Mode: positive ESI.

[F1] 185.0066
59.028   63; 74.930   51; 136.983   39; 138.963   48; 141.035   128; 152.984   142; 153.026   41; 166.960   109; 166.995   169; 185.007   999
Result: Reads as inorganic or metal-containing ion. This scan alone may not settle the call. Estimated probability 0.78. Retention 4.3 min.

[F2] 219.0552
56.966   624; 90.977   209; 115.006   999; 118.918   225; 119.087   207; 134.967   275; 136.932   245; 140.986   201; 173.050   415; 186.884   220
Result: Probably not a sample metabolite as such: calcium adduct ion, CaC7H15O5+. This scan alone may not settle the call. Estimated probability 0.84. Retention 4.2 min.

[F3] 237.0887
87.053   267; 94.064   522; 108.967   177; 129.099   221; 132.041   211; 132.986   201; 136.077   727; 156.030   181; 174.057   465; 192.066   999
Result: [M+H]+ of C11H12N2O4; best candidate, uncertain: Formylkynurenine, NC(CC(=O)c1ccccc1NC=O)C(=O)O. Retention 4.3 min.

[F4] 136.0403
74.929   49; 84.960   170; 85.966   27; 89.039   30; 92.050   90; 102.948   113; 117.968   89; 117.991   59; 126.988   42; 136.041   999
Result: Tentative composition C7H6NO2+. Another ion of the same compound would help confirm this. Retention 3.6 min.

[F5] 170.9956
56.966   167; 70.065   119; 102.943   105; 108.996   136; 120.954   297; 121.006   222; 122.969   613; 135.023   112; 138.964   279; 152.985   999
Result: Reads as inorganic or metal-containing ion. Estimated probability 0.80. Retention 3.8 min.

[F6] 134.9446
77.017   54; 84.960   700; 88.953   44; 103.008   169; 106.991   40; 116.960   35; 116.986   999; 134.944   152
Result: Reads as inorganic or metal-containing ion. Estimated probability 0.80. Retention 3.9 min.

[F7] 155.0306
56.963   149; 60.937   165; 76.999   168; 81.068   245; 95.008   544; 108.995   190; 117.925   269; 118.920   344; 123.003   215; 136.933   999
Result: Reads as inorganic or metal-containing ion. This scan alone may not settle the call. Estimated probability 0.77. Retention 3.8 min.

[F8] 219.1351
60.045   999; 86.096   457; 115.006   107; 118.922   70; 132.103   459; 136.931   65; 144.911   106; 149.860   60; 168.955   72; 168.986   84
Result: Tentatively Serylleucine, CC(C)CC(NC(=O)C(N)CO)C(=O)O or a related isomer (C9H18N2O4, [M+H]+). Class: Carboxylic acids and derivatives. This scan alone may not settle the call. Estimated probability 0.69. Retention 4.3 min.
Possible structures for C9H18N2O4 [M+H]+ (probability): Serylleucine, CC(C)CC(NC(=O)C(N)CO)C(=O)O: 0.35 | CCC(C)C(NC(=O)CNCO)C(=O)O (in silico): 0.03 | not listed: 0.62
Fragment ions: 132.103 C6H14NO2+ (loss of C3H5NO2) | 86.096 C5H12N+ (loss of C4H7NO4) | 60.045 C2H6NO+ (loss of C7H13NO3)

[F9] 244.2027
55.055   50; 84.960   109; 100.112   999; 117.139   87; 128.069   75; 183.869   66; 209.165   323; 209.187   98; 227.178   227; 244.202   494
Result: Precursor loses H2O + NH3 to 209.165. Candidate ion formulas, none certain: C12H26N3O2+, score 0.80. Top candidate: [M+H]+ of C12H25N3O2. If C12H26N3O2+: main product ions: 209.165 C12H21N2O+, 117.139 C6H17N2+, 100.112 C6H14N+, 55.055 C4H7+. Retention 3.7 min.

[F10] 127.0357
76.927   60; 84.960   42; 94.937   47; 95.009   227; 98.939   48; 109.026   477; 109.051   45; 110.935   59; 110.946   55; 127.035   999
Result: Probably not a sample metabolite as such: magnesium adduct ion, MgC3H7N2O2+. This scan alone may not settle the call. Estimated probability 0.69. Retention 4.1 min.

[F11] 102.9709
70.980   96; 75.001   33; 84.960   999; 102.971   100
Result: Reads as inorganic or metal-containing ion. Estimated probability 0.80. Retention 4.4 min.

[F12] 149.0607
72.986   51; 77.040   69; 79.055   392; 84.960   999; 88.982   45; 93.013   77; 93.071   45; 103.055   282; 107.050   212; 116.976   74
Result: The ion is C9H9O2+. This scan alone may not settle the call. Some main peaks are unassigned, so the spectrum may be mixed. Retention 4.2 min.

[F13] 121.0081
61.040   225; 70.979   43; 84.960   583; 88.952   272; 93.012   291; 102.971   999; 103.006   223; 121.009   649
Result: Reads as inorganic or metal-containing ion. Estimated probability 0.80. Retention 3.7 min.

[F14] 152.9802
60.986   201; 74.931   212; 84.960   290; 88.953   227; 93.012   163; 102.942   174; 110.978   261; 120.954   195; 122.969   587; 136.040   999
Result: Reads as inorganic or metal-containing ion. This scan alone may not settle the call. Estimated probability 0.78. Retention 3.9 min.

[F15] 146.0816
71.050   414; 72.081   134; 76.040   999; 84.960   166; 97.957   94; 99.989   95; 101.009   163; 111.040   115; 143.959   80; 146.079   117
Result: Likely formula C6H11NO3 ([M+H]+, ion C6H12NO3+). This scan alone may not settle the call. Estimated probability 0.78. Retention 4.0 min.
Possible structures for C6H11NO3 [M+H]+ (probability): N-butyrylglycine, CCCC(=O)NCC(=O)O: 0.28 | N-Isobutyrylglycine, CC(C)C(=O)NCC(=O)O: 0.05 | not listed: 0.67
Fragment ions: 76.040 C2H6NO2+ (loss of C4H6O) | 72.081 C4H10N+ (loss of C2H2O3) | 71.050 C4H7O+ (loss of C2H5NO2)

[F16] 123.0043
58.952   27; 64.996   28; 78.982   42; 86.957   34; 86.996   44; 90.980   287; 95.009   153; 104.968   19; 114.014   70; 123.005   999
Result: Reads as inorganic or metal-containing ion. Estimated probability 0.80. Retention 3.6 min.

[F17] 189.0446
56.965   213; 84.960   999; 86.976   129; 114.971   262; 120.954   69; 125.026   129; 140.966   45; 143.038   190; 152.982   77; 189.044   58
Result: Probably not a sample metabolite as such: calcium adduct ion, CaC6H13O4+. Estimated probability 0.72. Retention 3.7 min.

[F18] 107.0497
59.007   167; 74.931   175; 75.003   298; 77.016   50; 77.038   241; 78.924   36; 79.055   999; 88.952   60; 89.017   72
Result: Tentative composition C7H7O+. Estimated probability 0.76. Retention 4.2 min.
Fragment ions: 79.055 C6H7+ (loss of CO) | 77.038 C6H5+ (loss of CH2O)

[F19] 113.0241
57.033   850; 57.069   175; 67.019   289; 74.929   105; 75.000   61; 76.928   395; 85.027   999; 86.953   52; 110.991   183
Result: The ion is C5H5O3+. This scan alone may not settle the call. Retention 4.2 min.

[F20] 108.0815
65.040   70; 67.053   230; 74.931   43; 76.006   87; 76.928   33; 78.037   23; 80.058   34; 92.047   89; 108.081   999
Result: The ion is C7H10N+. This scan alone may not settle the call. Retention 4.3 min.

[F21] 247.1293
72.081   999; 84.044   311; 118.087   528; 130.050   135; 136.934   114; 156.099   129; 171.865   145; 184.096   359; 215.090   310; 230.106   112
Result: Likely formula C10H18N2O5 ([M+H]+, ion C10H19N2O5+). Class: Carboxylic acids and derivatives. This scan alone may not settle the call. Estimated probability 0.88. Retention 4.1 min.
Possible structures for C10H18N2O5 [M+H]+ (probability): gamma-glutamylvaline, CC(C)C(NC(=O)CCC(N)C(=O)O)C(=O)O: 0.30 | 2-amino-5-[[(1S)-1-carboxybutyl]amino]-5-oxopentanoic acid, CCCC(NC(=O)CCC(N)C(=O)O)C(=O)O: 0.28 | not listed: 0.42
Fragment ions: 130.050 C5H8NO3+ (loss of C5H11NO2) | 118.087 C5H12NO2+ (loss of C5H7NO3) | 84.044 C4H6NO+ (loss of C6H13NO4) | 72.081 C4H10N+ (loss of C6H9NO5)

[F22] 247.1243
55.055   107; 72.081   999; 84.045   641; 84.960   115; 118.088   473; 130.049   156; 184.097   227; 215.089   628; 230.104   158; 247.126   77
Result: Unknown. Retention 4.1 min.

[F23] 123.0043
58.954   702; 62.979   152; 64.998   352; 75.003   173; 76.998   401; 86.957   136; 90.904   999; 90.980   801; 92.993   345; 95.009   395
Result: Reads as inorganic or metal-containing ion. This scan alone may not settle the call. Estimated probability 0.78. Retention 4.1 min.

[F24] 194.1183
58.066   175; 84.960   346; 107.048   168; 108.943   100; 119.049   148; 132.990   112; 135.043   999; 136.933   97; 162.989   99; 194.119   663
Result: Likely formula C11H15NO2 ([M+H]+, ion C11H16NO2+). Retention 4.4 min.

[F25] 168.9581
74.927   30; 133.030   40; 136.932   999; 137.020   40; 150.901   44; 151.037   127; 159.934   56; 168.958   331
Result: Reads as inorganic or metal-containing ion. Estimated probability 0.80. Retention 3.6 min.

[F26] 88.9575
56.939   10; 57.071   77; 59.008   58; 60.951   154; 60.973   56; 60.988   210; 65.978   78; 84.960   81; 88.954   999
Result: Reads as inorganic or metal-containing ion. Estimated probability 0.80. Retention 4.4 min.

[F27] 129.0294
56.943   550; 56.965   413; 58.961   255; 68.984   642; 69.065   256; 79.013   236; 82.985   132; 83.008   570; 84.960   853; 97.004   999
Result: Reads as inorganic or metal-containing ion. This scan alone may not settle the call. Estimated probability 0.73. Retention 4.4 min.

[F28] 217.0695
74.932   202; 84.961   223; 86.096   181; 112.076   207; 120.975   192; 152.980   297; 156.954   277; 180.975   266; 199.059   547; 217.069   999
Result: Precursor loses H2O to 199.059. Retention 3.9 min.

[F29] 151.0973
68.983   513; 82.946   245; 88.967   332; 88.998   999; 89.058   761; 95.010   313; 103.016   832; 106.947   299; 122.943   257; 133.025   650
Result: Likely formula C6H14O4 ([M+H]+, ion C6H15O4+). Some main peaks are unassigned, so the spectrum may be mixed. Retention 3.6 min.

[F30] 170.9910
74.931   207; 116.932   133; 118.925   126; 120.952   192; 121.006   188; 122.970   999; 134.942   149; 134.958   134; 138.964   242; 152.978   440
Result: Reads as inorganic or metal-containing ion. Estimated probability 0.80. Retention 3.7 min.

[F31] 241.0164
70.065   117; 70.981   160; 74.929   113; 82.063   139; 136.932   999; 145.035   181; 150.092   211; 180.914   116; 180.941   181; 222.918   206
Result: Reads as inorganic or metal-containing ion. Estimated probability 0.65. Retention 3.8 min.

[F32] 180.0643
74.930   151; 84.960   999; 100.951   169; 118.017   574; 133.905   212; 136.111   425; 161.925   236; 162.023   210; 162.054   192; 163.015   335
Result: Tentative composition C7H11NNaO3+. Another ion of the same compound would help confirm this. Some main peaks are unassigned, so the spectrum may be mixed. Retention 3.8 min.

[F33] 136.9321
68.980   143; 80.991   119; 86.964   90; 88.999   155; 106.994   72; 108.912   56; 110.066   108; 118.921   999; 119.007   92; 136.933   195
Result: Reads as inorganic or metal-containing ion. Estimated probability 0.80. Retention 3.7 min.

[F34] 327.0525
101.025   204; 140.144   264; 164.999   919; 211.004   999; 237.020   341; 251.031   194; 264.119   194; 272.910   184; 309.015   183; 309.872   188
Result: Precursor loses C6H10O5 to 164.999. Retention 4.4 min.

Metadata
Source: Mus musculus
MS platform: 6545 Q-TOF LC/MS
Study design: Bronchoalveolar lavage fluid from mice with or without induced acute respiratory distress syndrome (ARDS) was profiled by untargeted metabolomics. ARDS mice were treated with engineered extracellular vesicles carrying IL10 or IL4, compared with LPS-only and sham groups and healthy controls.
Health: ARDS model
Treatment: sham (no EV treatment)
Material: bronchoalveolar lavage fluid
Extract: chloroform-methanol-water (1:3:1)
Latitude and longitude as deposited: 40.00 N, 83.02 W
Dataset: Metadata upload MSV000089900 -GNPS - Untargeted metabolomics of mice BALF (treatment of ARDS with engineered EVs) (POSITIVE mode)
